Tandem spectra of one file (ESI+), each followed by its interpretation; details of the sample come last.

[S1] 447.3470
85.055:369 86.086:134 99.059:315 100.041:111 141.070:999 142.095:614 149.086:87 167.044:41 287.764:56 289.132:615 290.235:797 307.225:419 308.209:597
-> Ion formula probably C28H47O4+. This scan alone may not settle the call. Much of the strong signal is not assigned to this ion. RT = 15.5 min

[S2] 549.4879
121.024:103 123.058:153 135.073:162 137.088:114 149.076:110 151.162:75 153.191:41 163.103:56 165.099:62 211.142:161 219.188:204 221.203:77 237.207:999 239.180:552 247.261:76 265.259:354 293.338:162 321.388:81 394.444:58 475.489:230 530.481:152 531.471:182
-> Ion formula probably C35H65O4+. Much of the strong signal is not assigned to this ion. RT = 15.3 min

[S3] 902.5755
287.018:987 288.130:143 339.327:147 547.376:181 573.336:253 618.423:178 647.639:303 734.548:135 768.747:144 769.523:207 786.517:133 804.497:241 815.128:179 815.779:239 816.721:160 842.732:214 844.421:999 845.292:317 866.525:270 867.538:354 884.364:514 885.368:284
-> Ion formula probably C47H85NO13P+. This ion alone may not settle the call. RT = 16.0 min

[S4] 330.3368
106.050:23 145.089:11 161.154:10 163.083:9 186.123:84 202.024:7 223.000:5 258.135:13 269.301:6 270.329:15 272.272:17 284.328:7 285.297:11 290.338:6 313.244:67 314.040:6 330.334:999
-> Small ions: 161.154 C9H21O2+, 106.050 C3H8NO3+. RT = 14.8 min

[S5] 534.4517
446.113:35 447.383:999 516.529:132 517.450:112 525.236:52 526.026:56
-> Ion formula probably C33H60NO4+. Estimated probability 0.57. RT = 16.1 min.
Peak assignments: 447.383 = C29H51O3+ | 517.450 = C33H59NO3+•

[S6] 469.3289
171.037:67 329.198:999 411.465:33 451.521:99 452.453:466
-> Ion formula probably C28H46NaO4+. This ion alone may not settle the call. RT = 15.5 min

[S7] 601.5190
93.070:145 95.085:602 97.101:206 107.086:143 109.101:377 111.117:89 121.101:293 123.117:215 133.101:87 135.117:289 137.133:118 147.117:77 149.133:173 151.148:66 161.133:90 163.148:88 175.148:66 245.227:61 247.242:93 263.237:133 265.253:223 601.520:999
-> Ion C39H69O4+, likely [M+H-H2O]+ of C39H70O5; structure open. Estimated probability 0.84. RT = 16.2 min.
Peak assignments: 93.070 = C7H9+ | 95.085 = C7H11+ | 97.101 = C7H13+ | 107.086 = C8H11+ | 109.101 = C8H13+ | 111.117 = C8H15+ | 121.101 = C9H13+ | 123.117 = C9H15+ | 133.101 = C10H13+ | 135.117 = C10H15+ | 137.133 = C10H17+ | 147.117 = C11H15+ | 149.133 = C11H17+ | 151.148 = C11H19+ | 161.133 = C12H17+ | 163.148 = C12H19+ | 175.148 = C13H19+ | 245.227 = C18H29+ | 247.242 = C18H31+ | 263.237 = C18H31O+ | 265.253 = C18H33O+ | 601.520 = C39H69O4+ (precursor)

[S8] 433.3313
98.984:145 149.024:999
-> Ion formula probably C27H45O4+. Estimated probability 0.58. RT = 15.2 min.
Possible structures for C27H44O4 [M+H]+ (probability): 2-O-decyl 1-O-nonyl benzene-1,2-dicarboxylate, CCCCCCCCCCOC(=O)c1ccccc1C(=O)OCCCCCCCCC: 0.16 | something else: 0.84
Peak assignments: 149.024 = C8H5O3+

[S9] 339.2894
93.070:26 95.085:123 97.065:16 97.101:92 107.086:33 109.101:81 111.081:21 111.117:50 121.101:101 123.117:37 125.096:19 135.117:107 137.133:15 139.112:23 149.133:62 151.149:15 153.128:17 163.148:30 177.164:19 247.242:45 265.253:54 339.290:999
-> Ion C21H39O3+, likely [M+H-H2O]+ of C21H40O4; structure open. Estimated probability 0.84. RT = 16.4 min.
Peak assignments: 93.070 = C7H9+ | 95.085 = C7H11+ | 97.065 = C6H9O+ | 97.101 = C7H13+ | 107.086 = C8H11+ | 109.101 = C8H13+ | 111.081 = C7H11O+ | 111.117 = C8H15+ | 121.101 = C9H13+ | 123.117 = C9H15+ | 125.096 = C8H13O+ | 135.117 = C10H15+ | 137.133 = C10H17+ | 139.112 = C9H15O+ | 149.133 = C11H17+ | 151.149 = C11H19+ | 153.128 = C10H17O+ | 163.148 = C12H19+ | 177.164 = C13H21+ | 247.242 = C18H31+ | 265.253 = C18H33O+ | 339.290 = C21H39O3+ (precursor)

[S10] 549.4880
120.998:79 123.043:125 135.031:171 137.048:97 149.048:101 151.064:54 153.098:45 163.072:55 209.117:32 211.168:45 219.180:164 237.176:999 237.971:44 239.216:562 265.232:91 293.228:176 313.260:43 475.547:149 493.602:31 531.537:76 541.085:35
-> Composition C35H65O4+; not identified further. This scan alone may not settle the call. Much of the strong signal is not assigned to this ion. RT = 15.4 min

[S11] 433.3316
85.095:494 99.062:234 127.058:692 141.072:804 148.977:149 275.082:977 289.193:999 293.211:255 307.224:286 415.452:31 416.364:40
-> Ion formula probably C27H45O4+. This scan alone may not settle the call. Much of the strong signal is not assigned to this ion. RT = 15.0 min

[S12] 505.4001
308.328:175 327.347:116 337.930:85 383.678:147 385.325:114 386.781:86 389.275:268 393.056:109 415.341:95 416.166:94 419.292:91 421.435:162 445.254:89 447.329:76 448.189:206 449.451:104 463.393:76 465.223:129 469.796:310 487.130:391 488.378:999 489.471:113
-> Ion formula probably C30H53N2O4+. This scan alone may not settle the call. Much of the strong signal is not assigned to this ion. RT = 15.5 min

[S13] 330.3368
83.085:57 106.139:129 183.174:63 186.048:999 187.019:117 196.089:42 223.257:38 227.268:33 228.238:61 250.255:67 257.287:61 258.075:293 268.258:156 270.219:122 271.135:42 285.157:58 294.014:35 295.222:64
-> Ion formula probably C20H44NO2+. RT = 16.1 min

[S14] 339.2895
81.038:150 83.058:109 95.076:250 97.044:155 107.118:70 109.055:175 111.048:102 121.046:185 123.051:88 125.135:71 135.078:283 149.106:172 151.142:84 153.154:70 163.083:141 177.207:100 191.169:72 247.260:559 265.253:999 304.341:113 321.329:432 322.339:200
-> Ion formula probably C21H39O3+. Much of the strong signal is not assigned to this ion. RT = 16.2 min

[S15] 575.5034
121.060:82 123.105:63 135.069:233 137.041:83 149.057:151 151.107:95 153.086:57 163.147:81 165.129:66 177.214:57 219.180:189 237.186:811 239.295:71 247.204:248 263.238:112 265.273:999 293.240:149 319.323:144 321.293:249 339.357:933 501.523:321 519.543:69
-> Ion formula probably C37H67O4+. Much of the strong signal is not assigned to this ion. RT = 15.8 min

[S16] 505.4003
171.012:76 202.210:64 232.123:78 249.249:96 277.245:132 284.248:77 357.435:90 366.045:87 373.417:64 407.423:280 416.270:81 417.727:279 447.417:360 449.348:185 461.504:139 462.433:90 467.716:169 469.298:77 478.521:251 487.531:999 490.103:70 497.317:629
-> Ion formula probably C30H53N2O4+. This scan alone may not settle the call. Much of the strong signal is not assigned to this ion. RT = 15.7 min

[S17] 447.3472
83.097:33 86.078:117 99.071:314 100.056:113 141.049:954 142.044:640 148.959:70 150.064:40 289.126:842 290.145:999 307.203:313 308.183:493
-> Ion formula probably C28H47O4+. This scan alone may not settle the call. Much of the strong signal is not assigned to this ion. RT = 15.7 min

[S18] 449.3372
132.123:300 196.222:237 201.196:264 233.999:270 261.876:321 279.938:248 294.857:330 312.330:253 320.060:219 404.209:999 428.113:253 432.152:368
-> Ion formula probably C26H45N2O4+. This scan alone may not settle the call. RT = 14.7 min

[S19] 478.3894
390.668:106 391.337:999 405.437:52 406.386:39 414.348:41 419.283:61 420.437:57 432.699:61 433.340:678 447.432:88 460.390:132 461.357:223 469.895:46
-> Ion formula probably C29H52NO4+. This scan alone may not settle the call. RT = 15.0 min

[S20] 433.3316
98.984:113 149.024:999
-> Ion C27H45O4+, likely [M+H]+ of C27H44O4; structure open. Likely class: Benzene and substituted derivatives. Estimated probability 0.74. RT = 15.0 min.
Possible structures for C27H44O4 [M+H]+ (probability): 2-O-decyl 1-O-nonyl benzene-1,2-dicarboxylate, CCCCCCCCCCOC(=O)c1ccccc1C(=O)OCCCCCCCCC: 0.10 | something else: 0.90
Peak assignments: 149.024 = C8H5O3+

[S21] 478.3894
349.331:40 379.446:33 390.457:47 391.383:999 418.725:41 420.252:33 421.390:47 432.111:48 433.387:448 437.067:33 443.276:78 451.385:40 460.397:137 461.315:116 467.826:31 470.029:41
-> Ion formula probably C29H52NO4+. RT = 14.6 min

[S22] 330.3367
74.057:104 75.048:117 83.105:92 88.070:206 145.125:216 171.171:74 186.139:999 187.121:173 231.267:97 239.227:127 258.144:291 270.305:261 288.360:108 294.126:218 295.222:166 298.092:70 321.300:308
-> Ion formula probably C20H44NO2+. RT = 15.2 min

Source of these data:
Organism or sample type: Homo sapiens
Mass spectrometer: LTQ Orbitrap Velos
Sample metadata: genotype: empty vector control; material: cultured cells (lipid extract); method: positive ion mode lipidomics, LC-MS/MS; strain: HEK293T cell line
Dataset: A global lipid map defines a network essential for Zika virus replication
